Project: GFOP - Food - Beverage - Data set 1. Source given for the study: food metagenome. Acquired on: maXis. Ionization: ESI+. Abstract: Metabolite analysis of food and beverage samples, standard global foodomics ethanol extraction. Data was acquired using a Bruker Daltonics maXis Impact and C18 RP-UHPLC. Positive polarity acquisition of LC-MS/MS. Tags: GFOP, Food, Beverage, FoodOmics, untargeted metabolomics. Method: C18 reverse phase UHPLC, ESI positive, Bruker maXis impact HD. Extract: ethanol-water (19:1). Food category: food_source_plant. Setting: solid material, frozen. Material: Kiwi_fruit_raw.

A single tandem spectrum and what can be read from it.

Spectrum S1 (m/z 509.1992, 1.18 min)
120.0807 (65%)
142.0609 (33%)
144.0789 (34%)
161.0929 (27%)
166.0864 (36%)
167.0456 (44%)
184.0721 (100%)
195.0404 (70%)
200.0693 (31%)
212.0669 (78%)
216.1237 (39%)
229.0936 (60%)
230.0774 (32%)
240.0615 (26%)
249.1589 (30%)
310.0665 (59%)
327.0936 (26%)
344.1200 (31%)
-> Low-mass fragments fit 142.0609 C5H8N3O2+. No formula scored well. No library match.
